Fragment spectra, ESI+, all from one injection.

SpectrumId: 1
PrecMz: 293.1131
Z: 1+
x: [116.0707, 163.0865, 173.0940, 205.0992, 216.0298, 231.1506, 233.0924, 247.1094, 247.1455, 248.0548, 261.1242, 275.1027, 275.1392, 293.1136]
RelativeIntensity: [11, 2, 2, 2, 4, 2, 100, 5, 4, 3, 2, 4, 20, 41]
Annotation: Small ions: 116.0707 C5H10NO2+. Observed at 163 s.

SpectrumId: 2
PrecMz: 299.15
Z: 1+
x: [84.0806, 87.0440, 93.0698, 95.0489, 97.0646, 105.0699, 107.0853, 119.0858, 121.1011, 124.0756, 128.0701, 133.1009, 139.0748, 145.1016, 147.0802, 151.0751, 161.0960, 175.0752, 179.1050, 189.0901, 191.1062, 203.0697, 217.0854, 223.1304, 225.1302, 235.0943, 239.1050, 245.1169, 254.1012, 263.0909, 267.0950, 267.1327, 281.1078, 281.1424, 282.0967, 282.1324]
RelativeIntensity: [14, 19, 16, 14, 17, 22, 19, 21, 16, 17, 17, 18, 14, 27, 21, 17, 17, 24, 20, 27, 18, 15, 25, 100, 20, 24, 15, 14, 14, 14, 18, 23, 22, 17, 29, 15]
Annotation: Small ions: 145.1016 C11H13+, 133.1009 C10H13+, 124.0756 C7H10NO+, 121.1011 C9H13+, 119.0858 C9H11+, 107.0853 C8H11+, 105.0699 C8H9+, 97.0646 C6H9O+, 95.0489 C6H7O+, 93.0698 C7H9+, 87.0440 C4H7O2+, 84.0806 C5H10N+. Observed at 178 s.

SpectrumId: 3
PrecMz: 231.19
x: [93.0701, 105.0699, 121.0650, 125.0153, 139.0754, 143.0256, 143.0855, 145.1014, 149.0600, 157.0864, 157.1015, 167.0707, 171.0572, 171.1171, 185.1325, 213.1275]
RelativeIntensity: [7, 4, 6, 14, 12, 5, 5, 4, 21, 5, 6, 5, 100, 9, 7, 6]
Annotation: Not annotated. Observed at 401 s.

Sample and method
Source given for the study: environmental samples
Acquired on: Q Exactive
Sample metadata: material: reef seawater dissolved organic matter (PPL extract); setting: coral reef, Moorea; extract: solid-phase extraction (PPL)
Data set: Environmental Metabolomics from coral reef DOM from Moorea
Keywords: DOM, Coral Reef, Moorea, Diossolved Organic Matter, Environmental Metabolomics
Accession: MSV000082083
